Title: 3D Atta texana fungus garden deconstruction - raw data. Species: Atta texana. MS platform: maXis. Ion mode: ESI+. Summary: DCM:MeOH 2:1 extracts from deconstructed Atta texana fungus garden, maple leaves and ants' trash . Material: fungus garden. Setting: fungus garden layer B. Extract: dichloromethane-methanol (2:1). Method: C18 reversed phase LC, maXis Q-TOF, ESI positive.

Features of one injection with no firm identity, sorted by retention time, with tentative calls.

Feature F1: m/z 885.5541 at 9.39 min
VS, above 70% of base peak at m/z 607.2573 [C35H35N4O6+].
S, 30-70% at m/z 608.2556; 547.2308 [C33H31N4O4+].
M, 10-30% at m/z 591.2620 [C35H35N4O5+].
W, below 10% at m/z 592.2675; 609.2706 [C35H37N4O6+]; 593.2715; 548.2443 [C35H34NO5+]; 885.5568 [C55H73N4O6+ (precursor)]; 549.2598; 533.2741 [C30H37N4O5+]; 606.2513; 594.2887; 151.1142; 857.5388; 187.1392; 560.2524; 531.2341.
-> Likely formula C55H72N4O6 ([M+H]+, ion C55H73N4O6+). Class: Tetrapyrroles and derivatives.
Possible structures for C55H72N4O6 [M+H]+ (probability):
C=CC1=C(C)C2=NC1=CC1=NC(=C(CC)C1=CO)C=c1[nH]c3c(c1C)C(=O)C(C(=O)OC)C=3C1=NC(=C2)C(C)C1CCC(=O)OCC=C(C)CCCC(C)CCCC(C)CCCC(C)C (0.30)
C=CC1=C(C)C2=NC1=CC1=NC(=CC3=NC4=C(C5=NC(=C2)C(C)C5CCC(=O)OCC=C(C)CCCC(C)CCCC(C)CCCC(C)C)C(O)(C(=O)OC)C(=O)C4=C3C)C(CC)=C1C (0.07)
C=CC1=C2C=C3N=C(C=c4[nH]c5c(c4C)C(=O)C(C(=O)OC)C=5C4=NC(=CC(=N2)C1=CO)C(C)C4CCC(=O)OCC=C(C)CCCC(C)CCCC(C)CCCC(C)C)C(CC)=C3C (0.04)
not listed (0.59)

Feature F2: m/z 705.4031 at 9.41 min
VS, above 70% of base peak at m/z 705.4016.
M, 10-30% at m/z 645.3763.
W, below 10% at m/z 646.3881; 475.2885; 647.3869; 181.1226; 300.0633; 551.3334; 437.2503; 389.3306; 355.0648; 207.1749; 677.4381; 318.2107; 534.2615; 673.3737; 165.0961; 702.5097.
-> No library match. No confident formula.

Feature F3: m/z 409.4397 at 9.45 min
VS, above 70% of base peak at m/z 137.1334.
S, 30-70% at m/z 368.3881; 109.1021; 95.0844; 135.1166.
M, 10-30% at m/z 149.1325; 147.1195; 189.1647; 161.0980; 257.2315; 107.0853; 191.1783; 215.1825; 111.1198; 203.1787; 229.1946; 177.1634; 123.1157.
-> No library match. No confident formula. Small ions: 149.1325 C11H17+, 135.1166 C10H15+, 107.0853 C8H11+.

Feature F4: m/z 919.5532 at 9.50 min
VS, above 70% of base peak at m/z 593.2726.
S, 30-70% at m/z 919.5520; 594.2791 [C32H40N3O8+]; 520.2446 [C29H34N3O6+]; 533.2580 [C26H37N4O8+]; 917.5462; 592.2607; 605.2492 [C36H35N3O6+•]; 901.5239 [C55H71N3O8+•].
M, 10-30% at m/z 623.2512 [C35H35N4O7+]; 606.2400; 606.2742 [C37H38N2O6+•]; 551.2617 [C32H39O8+]; 607.2443 [C36H35N2O7+]; 661.2942; 548.2756 [C31H38N3O6+]; 575.2637; 829.4892 [C51H65N4O6+ (loss of C4H10O2)].
-> Likely formula C55H74N4O8 ([M+H]+, ion C55H75N4O8+). This scan alone may not settle the call.

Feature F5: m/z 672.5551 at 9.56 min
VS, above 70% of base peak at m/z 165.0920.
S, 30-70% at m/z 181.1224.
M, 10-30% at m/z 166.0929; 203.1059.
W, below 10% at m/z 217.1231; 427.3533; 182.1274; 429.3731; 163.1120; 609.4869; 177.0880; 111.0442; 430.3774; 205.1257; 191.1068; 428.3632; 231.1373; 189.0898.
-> Best ion formula, uncertain: C42H74NO5+. This scan alone may not settle the call.

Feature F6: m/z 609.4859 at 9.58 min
VS, above 70% of base peak at m/z 165.0909 [C10H13O2+].
S, 30-70% at m/z 181.1200.
M, 10-30% at m/z 203.1065 [C13H15O2+]; 135.1194.
W, below 10% at m/z 217.1242; 163.1104; 166.0939; 145.1014 [C11H13+]; 205.1250; 282.2816; 111.0431 [C6H7O2+]; 427.3613; 125.0590 [C7H9O2+]; 197.0793; 323.3098; 201.1242; 283.2861; 149.0961.
-> Best ion formula, uncertain: C40H65O4+. This scan alone may not settle the call.

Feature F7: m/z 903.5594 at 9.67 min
VS, above 70% of base peak at m/z 903.5637 [C55H75N4O7+ (precursor)]; 627.2792 [C35H39N4O7+].
S, 30-70% at m/z 885.5482 [C55H73N4O6+ (loss of H2O)]; 593.2778 [C35H37N4O5+]; 567.2621 [C33H35N4O5+]; 901.5555.
M, 10-30% at m/z 626.2747 [C35H38N4O7+•]; 628.2806; 607.2529 [C35H35N4O6+]; 592.2619; 547.2321 [C33H31N4O4+]; 883.5302; 608.2627 [C37H38NO7+]; 886.5428; 594.2733 [C36H38N2O6+•]; 548.2381 [C30H34N3O7+]; 609.2681 [C35H37N4O6+]; 677.2957 [C39H41N4O7+].
-> Best ion formula, uncertain: C55H75N4O7+. This scan alone may not settle the call.

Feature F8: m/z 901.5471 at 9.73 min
VS, above 70% of base peak at m/z 901.5478 [C55H73N4O7+ (precursor)].
S, 30-70% at m/z 593.2754 [C35H37N4O5+]; 592.2680 [C37H38NO6+]; 520.2504.
M, 10-30% at m/z 533.2507 [C32H37O7+]; 548.2807 [C36H38NO4+]; 885.5579; 591.2651; 594.2808; 534.2551; 869.5209 [C54H69N4O6+ (loss of CH4O)]; 519.2376; 575.2586; 884.5317.
W, below 10% at m/z 870.5271 [C54H70N4O6+•]; 814.4930; 883.5380 [C55H71N4O6+ (loss of H2O)]; 607.2612.
-> Best ion formula, uncertain: C55H73N4O7+. This scan alone may not settle the call.
